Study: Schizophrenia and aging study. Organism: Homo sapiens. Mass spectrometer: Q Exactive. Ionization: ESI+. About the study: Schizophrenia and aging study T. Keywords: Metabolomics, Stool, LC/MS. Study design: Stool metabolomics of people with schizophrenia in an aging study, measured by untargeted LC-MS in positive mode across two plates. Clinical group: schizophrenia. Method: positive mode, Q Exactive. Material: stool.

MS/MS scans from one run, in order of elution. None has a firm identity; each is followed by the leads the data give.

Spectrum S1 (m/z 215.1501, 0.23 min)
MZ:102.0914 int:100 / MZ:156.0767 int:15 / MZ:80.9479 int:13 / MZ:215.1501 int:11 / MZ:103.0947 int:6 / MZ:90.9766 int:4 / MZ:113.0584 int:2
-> Best ion formula, uncertain: C9H19N4O2+. Another ion of the same compound would help confirm this. (p = 0.85).
Peak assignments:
102.0914 = C5H12NO+ (loss of C4H7N3O)
156.0767 = C6H10N3O2+ (loss of C3H9N)
215.1501 = C9H19N4O2+ (precursor)

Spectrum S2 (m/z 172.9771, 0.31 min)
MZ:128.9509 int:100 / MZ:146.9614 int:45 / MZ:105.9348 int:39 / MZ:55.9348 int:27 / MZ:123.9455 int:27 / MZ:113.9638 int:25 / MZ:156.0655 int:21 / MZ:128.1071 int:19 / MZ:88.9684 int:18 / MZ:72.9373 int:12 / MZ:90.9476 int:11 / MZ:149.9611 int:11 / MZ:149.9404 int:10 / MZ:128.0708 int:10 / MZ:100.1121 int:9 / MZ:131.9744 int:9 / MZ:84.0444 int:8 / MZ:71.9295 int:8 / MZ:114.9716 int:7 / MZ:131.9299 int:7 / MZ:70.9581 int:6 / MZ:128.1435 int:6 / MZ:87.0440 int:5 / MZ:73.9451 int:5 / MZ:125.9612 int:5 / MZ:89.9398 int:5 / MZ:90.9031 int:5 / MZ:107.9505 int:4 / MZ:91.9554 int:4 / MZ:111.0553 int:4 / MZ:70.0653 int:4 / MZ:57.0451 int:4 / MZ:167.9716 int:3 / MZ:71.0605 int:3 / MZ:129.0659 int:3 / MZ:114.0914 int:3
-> Likely inorganic or metal-containing ion. (p = 0.80)

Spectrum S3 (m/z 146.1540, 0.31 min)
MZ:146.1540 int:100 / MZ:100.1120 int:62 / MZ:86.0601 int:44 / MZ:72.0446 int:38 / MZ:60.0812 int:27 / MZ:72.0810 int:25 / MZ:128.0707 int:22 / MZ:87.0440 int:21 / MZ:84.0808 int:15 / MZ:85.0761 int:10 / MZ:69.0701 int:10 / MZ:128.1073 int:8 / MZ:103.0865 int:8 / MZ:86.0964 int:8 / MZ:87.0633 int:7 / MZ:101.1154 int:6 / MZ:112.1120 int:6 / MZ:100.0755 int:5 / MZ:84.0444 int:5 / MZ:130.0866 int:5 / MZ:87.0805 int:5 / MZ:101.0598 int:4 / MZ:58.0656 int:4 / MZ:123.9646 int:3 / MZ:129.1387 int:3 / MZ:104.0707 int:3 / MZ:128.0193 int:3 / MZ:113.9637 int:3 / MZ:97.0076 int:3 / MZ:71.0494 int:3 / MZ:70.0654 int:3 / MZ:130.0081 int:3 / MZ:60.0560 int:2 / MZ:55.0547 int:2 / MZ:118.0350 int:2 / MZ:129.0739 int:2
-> Likely formula C8H19NO ([M+H]+, ion C8H20NO+).

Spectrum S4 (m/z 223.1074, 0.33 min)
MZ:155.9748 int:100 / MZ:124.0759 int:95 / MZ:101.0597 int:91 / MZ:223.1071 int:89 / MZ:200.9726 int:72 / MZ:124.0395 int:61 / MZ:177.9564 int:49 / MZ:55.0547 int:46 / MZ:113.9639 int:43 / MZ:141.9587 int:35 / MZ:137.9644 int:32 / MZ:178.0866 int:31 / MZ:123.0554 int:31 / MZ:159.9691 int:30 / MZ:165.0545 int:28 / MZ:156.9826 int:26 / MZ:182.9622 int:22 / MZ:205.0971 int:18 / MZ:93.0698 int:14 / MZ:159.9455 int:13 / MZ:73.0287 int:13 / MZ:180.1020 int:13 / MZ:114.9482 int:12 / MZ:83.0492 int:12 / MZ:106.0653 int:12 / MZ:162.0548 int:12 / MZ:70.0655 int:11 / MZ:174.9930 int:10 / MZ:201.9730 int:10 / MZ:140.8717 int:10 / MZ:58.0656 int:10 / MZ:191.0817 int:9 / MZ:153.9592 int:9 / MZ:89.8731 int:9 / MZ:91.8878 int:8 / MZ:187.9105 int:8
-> Likely formula C11H14N2O3 ([M+H]+, ion C11H15N2O3+). A better scan would help confirm this. (p = 0.72).
Peak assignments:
55.0547 = C4H7+ (loss of C7H8N2O3)
58.0656 = C3H8N+ (loss of C8H7NO3)
70.0655 = C4H8N+ (loss of C7H7NO3)
73.0287 = C3H5O2+ (loss of C8H10N2O)
83.0492 = C5H7O+ (loss of C6H8N2O2)
93.0698 = C7H9+ (loss of C4H6N2O3)
101.0597 = C5H9O2+ (loss of C6H6N2O)
106.0653 = C7H8N+ (loss of C4H7NO3)
123.0554 = C6H7N2O+ (loss of C5H8O2)
124.0395 = C6H6NO2+ (loss of C5H9NO)
124.0759 = C7H10NO+ (loss of C4H5NO2)
162.0548 = C9H8NO2+ (loss of C2H7NO)
165.0545 = C9H9O3+ (loss of C2H6N2)
178.0866 = C10H12NO2+ (loss of CH3NO)
180.1020 = C10H14NO2+ (loss of HNCO)
191.0817 = C10H11N2O2+ (loss of CH4O)
205.0971 = C11H13N2O2+ (loss of H2O)
223.1071 = C11H15N2O3+ (precursor)

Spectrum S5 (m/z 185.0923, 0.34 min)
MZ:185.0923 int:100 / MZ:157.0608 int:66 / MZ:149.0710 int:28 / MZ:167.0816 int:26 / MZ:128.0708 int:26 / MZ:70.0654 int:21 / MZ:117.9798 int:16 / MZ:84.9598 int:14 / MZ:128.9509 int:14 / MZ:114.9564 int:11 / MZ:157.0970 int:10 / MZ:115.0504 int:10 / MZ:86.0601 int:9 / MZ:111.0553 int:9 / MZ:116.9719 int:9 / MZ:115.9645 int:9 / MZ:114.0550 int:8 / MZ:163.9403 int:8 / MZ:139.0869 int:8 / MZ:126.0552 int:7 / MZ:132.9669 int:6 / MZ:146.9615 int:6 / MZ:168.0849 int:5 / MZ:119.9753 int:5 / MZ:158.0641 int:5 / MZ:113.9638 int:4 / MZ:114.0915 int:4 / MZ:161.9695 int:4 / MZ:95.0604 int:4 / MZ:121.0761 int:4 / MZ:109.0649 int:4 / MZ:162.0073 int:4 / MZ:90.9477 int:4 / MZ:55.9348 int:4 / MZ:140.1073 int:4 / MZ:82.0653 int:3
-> Likely formula C8H12N2O3 ([M+H]+, ion C8H13N2O3+). (p = 0.71).
Peak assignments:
70.0654 = C4H8N+ (loss of C4H5NO3)
82.0653 = C5H8N+ (loss of C3H5NO3)
86.0601 = C4H8NO+ (loss of C4H5NO2)
95.0604 = C5H7N2+ (loss of C3H6O3)
109.0649 = C7H9O+ (loss of CH4N2O2)
111.0553 = C5H7N2O+ (loss of C3H6O2)
114.0550 = C5H8NO2+ (loss of C3H5NO)
114.0915 = C6H12NO+ (loss of C2HNO2)
115.0504 = C4H7N2O2+ (loss of C4H6O)
121.0761 = C7H9N2+ (loss of CH2O2 + H2O)
126.0552 = C6H8NO2+ (loss of C2H5NO)
128.0708 = C6H10NO2+ (loss of C2H3NO)
139.0869 = C7H11N2O+ (loss of CH2O2)
149.0710 = C8H9N2O+ (loss of 2 H2O)
157.0608 = C6H9N2O3+ (loss of C2H4)
157.0970 = C7H13N2O2+ (loss of CO)
167.0816 = C8H11N2O2+ (loss of H2O)
185.0923 = C8H13N2O3+ (precursor)

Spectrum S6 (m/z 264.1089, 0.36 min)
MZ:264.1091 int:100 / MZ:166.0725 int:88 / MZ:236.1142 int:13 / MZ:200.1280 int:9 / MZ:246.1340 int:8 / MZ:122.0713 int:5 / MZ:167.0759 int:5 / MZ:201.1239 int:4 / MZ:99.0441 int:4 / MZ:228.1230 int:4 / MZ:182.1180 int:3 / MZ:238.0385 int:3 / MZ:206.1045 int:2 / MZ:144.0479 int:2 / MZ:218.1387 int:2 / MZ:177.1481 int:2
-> Best ion formula, uncertain: C11H14N5O3+. Another ion of the same compound would help confirm this. (p = 0.53).
Peak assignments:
99.0441 = C5H7O2+ (loss of C6H7N5O)
122.0713 = C6H8N3+ (loss of C5H6N2O3)
166.0725 = C6H8N5O+ (loss of C5H6O2)
236.1142 = C10H14N5O2+ (loss of CO)
264.1091 = C11H14N5O3+ (precursor)

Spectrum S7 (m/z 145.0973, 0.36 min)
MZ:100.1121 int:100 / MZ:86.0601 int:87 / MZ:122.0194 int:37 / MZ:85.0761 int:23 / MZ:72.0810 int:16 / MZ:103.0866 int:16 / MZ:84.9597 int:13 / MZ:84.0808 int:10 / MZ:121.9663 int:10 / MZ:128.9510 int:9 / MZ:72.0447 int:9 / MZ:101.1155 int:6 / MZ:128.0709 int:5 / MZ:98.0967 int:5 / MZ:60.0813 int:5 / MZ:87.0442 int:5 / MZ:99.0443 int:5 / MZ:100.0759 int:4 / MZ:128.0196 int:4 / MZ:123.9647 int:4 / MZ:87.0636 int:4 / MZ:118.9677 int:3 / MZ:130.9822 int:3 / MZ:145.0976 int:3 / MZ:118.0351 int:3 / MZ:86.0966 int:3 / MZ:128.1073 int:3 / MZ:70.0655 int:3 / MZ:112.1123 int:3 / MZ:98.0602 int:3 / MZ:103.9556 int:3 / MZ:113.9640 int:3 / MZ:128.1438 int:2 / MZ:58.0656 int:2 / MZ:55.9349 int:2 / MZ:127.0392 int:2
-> The ion is C6H13N2O2+. A better scan would help confirm this. Much of the strong signal is not assigned to this ion.

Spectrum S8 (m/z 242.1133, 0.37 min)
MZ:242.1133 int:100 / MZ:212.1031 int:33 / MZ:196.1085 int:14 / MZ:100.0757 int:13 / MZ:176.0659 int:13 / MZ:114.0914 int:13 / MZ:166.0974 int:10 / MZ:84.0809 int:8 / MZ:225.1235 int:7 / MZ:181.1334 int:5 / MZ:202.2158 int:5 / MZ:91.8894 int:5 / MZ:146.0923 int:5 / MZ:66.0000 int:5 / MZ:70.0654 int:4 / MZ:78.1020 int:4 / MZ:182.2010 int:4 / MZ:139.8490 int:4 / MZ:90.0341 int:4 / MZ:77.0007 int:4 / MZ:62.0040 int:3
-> Likely formula C10H15N3O4 ([M+H]+, ion C10H16N3O4+). (p = 0.79).
Peak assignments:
70.0654 = C4H8N+ (loss of C6H8N2O4)
84.0809 = C5H10N+ (loss of C5H6N2O4)
90.0341 = C6H4N+ (loss of C4H12N2O4)
100.0757 = C5H10NO+ (loss of C5H6N2O3)
114.0914 = C6H12NO+ (loss of C4H4N2O3)
146.0923 = C5H12N3O2+ (loss of C5H4O2)
166.0974 = C8H12N3O+ (loss of C2H4O3)
176.0659 = C5H10N3O4+ (loss of C5H6)
196.1085 = C9H14N3O2+ (loss of CH2O2)
212.1031 = C9H14N3O3+ (loss of CH2O)
242.1133 = C10H16N3O4+ (precursor)

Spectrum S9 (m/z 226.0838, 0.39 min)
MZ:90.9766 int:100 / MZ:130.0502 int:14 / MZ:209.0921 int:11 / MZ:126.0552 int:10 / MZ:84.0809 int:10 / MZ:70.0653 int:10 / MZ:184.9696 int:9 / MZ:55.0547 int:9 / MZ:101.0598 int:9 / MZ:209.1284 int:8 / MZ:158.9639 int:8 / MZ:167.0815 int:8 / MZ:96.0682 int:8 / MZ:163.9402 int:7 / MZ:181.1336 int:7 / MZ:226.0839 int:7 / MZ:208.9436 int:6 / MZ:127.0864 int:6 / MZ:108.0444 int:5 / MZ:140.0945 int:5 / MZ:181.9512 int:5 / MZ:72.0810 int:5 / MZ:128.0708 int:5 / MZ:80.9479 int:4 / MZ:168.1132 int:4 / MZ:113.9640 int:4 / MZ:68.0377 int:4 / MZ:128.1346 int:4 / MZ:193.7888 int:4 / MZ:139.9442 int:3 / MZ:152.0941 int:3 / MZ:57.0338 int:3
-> Best ion formula, uncertain: C9H17KNO3+. Another ion of the same compound would help confirm this. Much of the strong signal is not assigned to this ion.

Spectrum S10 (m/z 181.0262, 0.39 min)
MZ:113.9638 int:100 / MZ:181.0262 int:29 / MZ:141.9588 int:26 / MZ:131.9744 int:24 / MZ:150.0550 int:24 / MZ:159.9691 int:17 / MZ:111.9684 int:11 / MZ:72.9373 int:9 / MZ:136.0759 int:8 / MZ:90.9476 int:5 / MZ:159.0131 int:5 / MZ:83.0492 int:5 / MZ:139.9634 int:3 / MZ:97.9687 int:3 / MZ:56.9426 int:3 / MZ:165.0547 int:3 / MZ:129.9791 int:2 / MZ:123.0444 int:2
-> Best ion formula, uncertain: C7H10KO3+. Another ion of the same compound would help confirm this. Much of the strong signal is not assigned to this ion.

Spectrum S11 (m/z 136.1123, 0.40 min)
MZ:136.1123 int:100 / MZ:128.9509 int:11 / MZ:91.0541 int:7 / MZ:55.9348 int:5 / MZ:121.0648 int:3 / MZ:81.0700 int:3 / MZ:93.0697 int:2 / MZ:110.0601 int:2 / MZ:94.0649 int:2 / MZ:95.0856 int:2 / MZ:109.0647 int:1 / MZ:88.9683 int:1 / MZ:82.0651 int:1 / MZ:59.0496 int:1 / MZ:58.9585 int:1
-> Best ion formula, uncertain: C9H14N+. A better scan would help confirm this.

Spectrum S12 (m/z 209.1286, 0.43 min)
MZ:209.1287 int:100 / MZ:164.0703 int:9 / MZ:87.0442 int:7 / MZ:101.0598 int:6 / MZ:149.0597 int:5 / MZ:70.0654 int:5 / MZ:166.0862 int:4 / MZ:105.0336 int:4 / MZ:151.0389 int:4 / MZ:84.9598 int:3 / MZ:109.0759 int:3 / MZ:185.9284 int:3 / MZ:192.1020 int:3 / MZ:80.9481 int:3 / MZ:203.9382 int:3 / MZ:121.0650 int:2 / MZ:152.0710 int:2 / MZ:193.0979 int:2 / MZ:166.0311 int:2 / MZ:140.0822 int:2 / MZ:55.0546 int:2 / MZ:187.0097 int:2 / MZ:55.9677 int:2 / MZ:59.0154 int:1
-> Best ion formula, uncertain: C11H17N2O2+. A better scan would help confirm this. (p = 0.85).
Peak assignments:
55.0546 = C4H7+ (loss of C7H10N2O2)
70.0654 = C4H8N+ (loss of C7H9NO2)
87.0442 = C4H7O2+ (loss of C7H10N2)
101.0598 = C5H9O2+ (loss of C6H8N2)
105.0336 = C7H5O+ (loss of C4H12N2O)
109.0759 = C6H9N2+ (loss of C5H8O2)
121.0650 = C8H9O+ (loss of C3H8N2O)
149.0597 = C9H9O2+ (loss of C2H8N2)
152.0710 = C8H10NO2+ (loss of C3H7N)
164.0703 = C9H10NO2+ (loss of C2H7N)
166.0862 = C9H12NO2+ (loss of C2H5N)
192.1020 = C11H14NO2+ (loss of NH3)
193.0979 = C10H13N2O2+ (loss of CH4)
209.1287 = C11H17N2O2+ (precursor)

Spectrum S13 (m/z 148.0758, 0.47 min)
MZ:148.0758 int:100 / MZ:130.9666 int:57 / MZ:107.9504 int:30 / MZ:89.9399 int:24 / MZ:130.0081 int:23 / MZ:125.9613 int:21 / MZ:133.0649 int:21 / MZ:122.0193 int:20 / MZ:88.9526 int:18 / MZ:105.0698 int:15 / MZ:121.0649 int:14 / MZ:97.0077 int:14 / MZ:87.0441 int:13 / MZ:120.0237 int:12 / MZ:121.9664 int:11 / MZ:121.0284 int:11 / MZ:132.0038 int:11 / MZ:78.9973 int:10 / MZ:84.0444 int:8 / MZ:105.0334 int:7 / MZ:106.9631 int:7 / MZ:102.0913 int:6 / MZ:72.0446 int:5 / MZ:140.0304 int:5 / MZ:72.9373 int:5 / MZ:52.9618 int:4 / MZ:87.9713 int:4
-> Best ion formula, uncertain: C9H10NO+. Much of the strong signal is not assigned to this ion.

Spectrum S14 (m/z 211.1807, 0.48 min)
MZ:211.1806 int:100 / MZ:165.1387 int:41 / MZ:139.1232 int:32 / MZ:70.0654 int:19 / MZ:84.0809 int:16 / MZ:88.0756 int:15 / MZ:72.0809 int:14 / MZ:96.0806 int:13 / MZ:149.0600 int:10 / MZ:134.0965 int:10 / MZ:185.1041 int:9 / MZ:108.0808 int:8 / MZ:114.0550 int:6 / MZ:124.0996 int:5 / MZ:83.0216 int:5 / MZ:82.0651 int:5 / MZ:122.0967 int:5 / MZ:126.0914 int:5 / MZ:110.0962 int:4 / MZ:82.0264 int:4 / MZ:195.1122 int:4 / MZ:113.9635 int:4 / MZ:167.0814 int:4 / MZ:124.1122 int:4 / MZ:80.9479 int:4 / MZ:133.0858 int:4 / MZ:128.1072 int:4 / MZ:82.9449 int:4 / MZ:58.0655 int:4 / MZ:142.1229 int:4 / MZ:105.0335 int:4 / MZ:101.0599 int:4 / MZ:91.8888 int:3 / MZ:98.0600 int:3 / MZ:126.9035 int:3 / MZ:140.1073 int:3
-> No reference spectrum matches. Tentative formulas, best first: C12H23N2O+ (score 0.56, explains 76%). Assuming C12H23N2O+: main product ions: 165.1387 C10H17N2+, 142.1229 C8H16NO+, 140.1073 C8H14NO+, 139.1232 C8H15N2+, 134.0965 C9H12N+, 128.1072 C7H14NO+, 126.0914 C7H12NO+, 124.1122 C8H14N+, 122.0967 C8H12N+, 110.0962 C7H12N+, 108.0808 C7H10N+, 105.0335 C7H5O+, 98.0600 C5H8NO+, 96.0806 C6H10N+, 88.0756 C4H10NO+, 84.0809 C5H10N+, 82.0651 C5H8N+, 72.0809 C4H10N+, 70.0654 C4H8N+, 58.0655 C3H8N+. Neutral losses: C2H6O to 165.1387.

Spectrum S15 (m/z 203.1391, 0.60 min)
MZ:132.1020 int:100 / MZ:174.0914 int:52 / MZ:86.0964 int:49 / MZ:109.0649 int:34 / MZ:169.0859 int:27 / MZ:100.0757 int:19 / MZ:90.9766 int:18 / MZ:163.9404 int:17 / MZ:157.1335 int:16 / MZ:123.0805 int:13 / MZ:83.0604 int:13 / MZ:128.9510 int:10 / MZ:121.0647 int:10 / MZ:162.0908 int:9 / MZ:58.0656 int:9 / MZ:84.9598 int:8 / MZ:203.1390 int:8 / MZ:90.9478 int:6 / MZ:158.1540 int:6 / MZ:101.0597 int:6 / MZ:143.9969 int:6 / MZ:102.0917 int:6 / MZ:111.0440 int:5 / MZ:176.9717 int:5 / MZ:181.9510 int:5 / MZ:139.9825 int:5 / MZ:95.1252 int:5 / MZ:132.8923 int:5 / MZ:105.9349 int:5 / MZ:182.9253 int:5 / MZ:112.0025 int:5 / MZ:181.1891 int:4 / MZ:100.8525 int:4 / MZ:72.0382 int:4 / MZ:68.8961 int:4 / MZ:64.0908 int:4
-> Likely formula C9H18N2O3 ([M+H]+, ion C9H19N2O3+). Class: Carboxylic acids and derivatives. (p = 0.90).
Peak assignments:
58.0656 = C3H8N+ (loss of C6H11NO3)
83.0604 = C4H7N2+ (loss of C5H12O3)
86.0964 = C5H12N+ (loss of C4H7NO3)
100.0757 = C5H10NO+ (loss of C4H9NO2)
101.0597 = C5H9O2+ (loss of C4H10N2O)
102.0917 = C5H12NO+ (loss of C4H7NO2)
109.0649 = C7H9O+ (loss of C2H10N2O2)
111.0440 = C6H7O2+ (loss of C3H12N2O)
121.0647 = C8H9O+ (loss of CH10N2O2)
123.0805 = C8H11O+ (loss of CH8N2O2)
132.1020 = C6H14NO2+ (loss of C3H5NO)
157.1335 = C8H17N2O+ (loss of CH2O2)
203.1390 = C9H19N2O3+ (precursor)
Ranked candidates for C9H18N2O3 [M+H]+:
Ala-Leu, CC(C)CC(NC(=O)C(C)N)C(=O)O (0.26)
Ala-Ile, CCC(C)C(NC(=O)C(C)N)C(=O)O (0.13)
not listed (0.61)
